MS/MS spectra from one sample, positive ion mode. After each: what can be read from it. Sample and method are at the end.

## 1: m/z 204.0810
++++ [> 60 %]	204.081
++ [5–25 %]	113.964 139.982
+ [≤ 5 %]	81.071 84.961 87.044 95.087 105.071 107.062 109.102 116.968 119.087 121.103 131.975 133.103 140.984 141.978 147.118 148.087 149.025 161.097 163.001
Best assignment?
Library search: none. No formula scored well. By mass alone: 87.044 C4H7O2+, 81.071 C6H9+. Retention 3.6 min.

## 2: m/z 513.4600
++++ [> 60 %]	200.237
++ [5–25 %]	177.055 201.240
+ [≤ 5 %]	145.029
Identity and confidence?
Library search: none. Formula candidates: C30H61N2O4+, score 0.32. Retention 3.8 min.

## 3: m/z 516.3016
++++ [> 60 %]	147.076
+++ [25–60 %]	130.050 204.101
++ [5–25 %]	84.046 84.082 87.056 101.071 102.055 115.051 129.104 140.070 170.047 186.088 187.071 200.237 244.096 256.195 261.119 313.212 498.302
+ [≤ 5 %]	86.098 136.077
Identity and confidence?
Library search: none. No formula scored well. By mass alone: 147.076 C5H11N2O3+, 130.050 C5H8NO3+, 115.051 C4H7N2O2+, 102.055 C4H8NO2+, 101.071 C4H9N2O+, 87.056 C3H7N2O+. Retention 3.8 min.

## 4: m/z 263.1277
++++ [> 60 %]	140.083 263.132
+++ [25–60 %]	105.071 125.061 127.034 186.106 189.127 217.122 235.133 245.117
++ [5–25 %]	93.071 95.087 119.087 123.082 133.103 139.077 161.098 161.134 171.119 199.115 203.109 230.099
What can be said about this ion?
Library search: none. Formula candidates: C15H19O4+, score 0.91. Under C15H19O4+: assigned ions: 245.117 C15H17O3+, 235.133 C14H19O3+, 217.122 C14H17O2+, 189.127 C13H17O+. Losses from the precursor: H2O to 245.117, CO to 235.133, CH2O2 to 217.122, C2H2O3 to 189.127. Retention 3.9 min.

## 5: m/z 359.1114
++++ [> 60 %]	181.049 [C9H9O4+]
+++ [25–60 %]	137.061 243.102 [C15H15O3+] 271.096 [C16H15O4+ loss of C3H4O3]
++ [5–25 %]	107.049 [C7H7O+] 182.053 244.109 272.100 299.097 317.101 [C17H17O6+ loss of C2H2O]
+ [≤ 5 %]	163.076 205.052 300.100
Which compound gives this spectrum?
Ion C19H19O7+, likely [M+H]+ of C19H18O7; structure open. Class: Flavonoids. Estimated probability 0.78. Retention 3.9 min.

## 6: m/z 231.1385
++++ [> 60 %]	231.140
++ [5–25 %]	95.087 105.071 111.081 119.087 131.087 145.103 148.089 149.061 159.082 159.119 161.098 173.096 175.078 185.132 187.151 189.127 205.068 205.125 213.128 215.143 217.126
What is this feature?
Composition C15H19O2+; not identified further. Retention 4.0 min.

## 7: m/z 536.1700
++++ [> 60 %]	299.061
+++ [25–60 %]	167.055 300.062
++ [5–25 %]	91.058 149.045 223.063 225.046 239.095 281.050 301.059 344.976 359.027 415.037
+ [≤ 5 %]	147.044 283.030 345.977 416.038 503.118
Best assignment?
Reads as siloxane background ion. Estimated probability 0.95. Retention 4.0 min.

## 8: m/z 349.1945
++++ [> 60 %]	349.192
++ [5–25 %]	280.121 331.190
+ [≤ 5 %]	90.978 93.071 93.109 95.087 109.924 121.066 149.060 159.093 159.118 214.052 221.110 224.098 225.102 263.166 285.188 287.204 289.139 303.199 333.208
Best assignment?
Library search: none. No formula scored well. By mass alone: 95.087 C7H11+. Retention 4.1 min.

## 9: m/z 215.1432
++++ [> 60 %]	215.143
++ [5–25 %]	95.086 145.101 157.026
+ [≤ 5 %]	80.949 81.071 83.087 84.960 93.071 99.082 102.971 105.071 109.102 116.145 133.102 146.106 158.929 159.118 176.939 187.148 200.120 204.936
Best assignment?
Composition C15H19O+; not identified further. Retention 4.1 min.

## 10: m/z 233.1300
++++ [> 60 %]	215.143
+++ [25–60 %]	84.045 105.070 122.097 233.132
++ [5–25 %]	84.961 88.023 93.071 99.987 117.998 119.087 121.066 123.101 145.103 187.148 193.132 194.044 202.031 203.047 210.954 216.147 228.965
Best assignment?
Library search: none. No formula scored well. By mass alone: 122.097 C8H12N+, 105.070 C8H9+, 84.045 C4H6NO+. Often a marker: 84.045 (glutamate or glutamine fragment); isomers are possible. Retention 4.1 min.

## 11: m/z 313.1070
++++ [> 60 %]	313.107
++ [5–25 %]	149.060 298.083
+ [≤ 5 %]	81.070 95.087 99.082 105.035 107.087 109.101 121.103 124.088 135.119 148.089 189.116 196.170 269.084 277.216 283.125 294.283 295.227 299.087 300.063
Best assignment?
Ion C18H17O5+, likely [M+H]+ of C18H16O5; structure open. Retention 4.3 min.

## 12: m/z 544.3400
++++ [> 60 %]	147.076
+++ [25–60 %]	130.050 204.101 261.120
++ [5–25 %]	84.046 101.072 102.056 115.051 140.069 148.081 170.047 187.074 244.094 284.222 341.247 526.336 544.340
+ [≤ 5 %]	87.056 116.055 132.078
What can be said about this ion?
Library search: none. No formula scored well. By mass alone: 147.076 C5H11N2O3+, 130.050 C5H8NO3+. Retention 4.4 min.

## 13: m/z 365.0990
++++ [> 60 %]	365.099 [precursor]
+++ [25–60 %]	350.075 [C18H15NaO6+•]
++ [5–25 %]	351.080
+ [≤ 5 %]	81.071 90.978 200.240 350.037
Identity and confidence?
Tentatively Tetramethylkaempferol, COc1ccc(-c2oc3cc(OC)cc(OC)c3c(=O)c2OC)cc1 or a related isomer (C19H18O6, [M+Na]+). Class: Flavonoids. This ion alone may not settle the call. Estimated probability 0.66. Retention 4.5 min.

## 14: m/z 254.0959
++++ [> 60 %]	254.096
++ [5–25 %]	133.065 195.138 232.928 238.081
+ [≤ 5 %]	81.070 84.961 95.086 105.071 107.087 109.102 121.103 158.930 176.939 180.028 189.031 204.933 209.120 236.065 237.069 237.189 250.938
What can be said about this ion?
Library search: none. No formula scored well. By mass alone: 109.102 C8H13+, 95.086 C7H11+, 81.070 C6H9+. Retention 4.6 min.

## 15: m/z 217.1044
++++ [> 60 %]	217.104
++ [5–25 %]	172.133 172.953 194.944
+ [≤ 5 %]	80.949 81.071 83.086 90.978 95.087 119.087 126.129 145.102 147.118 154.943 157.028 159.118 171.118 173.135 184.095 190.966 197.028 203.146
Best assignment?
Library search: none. No formula scored well. By mass alone: 145.102 C11H13+. Retention 4.6 min.

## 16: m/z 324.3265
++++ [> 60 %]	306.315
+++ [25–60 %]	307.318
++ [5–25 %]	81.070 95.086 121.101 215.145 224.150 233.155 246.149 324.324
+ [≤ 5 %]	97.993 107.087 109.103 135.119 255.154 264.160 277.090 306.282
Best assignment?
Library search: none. No formula scored well. By mass alone: 121.101 C9H13+, 95.086 C7H11+, 81.070 C6H9+. Retention 4.8 min.

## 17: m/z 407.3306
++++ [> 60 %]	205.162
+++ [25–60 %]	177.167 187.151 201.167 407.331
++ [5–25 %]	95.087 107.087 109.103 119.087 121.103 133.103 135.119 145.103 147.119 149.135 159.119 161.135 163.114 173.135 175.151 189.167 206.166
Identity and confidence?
Ion formula probably C29H43O+. This ion alone may not settle the call. Some main peaks are unassigned, so the spectrum may be mixed. Retention 4.8 min.

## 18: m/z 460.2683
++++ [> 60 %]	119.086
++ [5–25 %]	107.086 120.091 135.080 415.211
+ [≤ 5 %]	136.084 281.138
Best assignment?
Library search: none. No formula scored well. By mass alone: 119.086 C9H11+, 107.086 C8H11+. Retention 4.8 min.

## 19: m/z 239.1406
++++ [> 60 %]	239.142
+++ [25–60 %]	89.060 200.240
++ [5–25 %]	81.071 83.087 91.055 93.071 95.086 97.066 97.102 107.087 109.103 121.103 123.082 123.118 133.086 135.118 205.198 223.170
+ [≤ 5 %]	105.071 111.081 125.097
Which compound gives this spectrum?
Composition C15H20NaO+; not identified further. This ion alone may not settle the call. Retention 4.9 min.

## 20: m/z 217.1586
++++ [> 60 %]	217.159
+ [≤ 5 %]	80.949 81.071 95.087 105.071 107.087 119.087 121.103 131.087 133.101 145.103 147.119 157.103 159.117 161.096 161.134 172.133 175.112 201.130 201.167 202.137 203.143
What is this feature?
Composition C15H21O+; not identified further. Retention 5.0 min.

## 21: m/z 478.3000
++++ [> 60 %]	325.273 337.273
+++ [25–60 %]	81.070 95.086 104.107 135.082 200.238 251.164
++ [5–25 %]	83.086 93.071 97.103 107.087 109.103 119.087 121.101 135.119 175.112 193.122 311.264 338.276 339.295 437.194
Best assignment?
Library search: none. No formula scored well. By mass alone: 121.101 C9H13+, 104.107 C5H14NO+, 95.086 C7H11+, 83.086 C6H11+, 81.070 C6H9+. Often a marker: 104.107 (choline); isomers are possible. Retention 5.0 min.

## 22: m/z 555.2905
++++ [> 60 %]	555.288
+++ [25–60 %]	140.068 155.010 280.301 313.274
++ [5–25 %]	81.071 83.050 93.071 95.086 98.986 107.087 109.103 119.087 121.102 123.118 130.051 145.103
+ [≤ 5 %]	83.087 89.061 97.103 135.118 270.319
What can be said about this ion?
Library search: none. No formula scored well. By mass alone: 130.051 C5H8NO3+, 119.087 C9H11+, 95.086 C7H11+, 89.061 C4H9O2+, 83.087 C6H11+. Retention 5.0 min.

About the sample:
Study organism: Homo sapiens
Acquired on: Q Exactive
Preparation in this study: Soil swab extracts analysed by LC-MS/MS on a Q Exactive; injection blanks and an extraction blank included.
Setting: pine forest
Treatment: corpse decomposition
Health: post rupture
Time: 6 days since placement
Material: soil beneath corpse left hip
Title: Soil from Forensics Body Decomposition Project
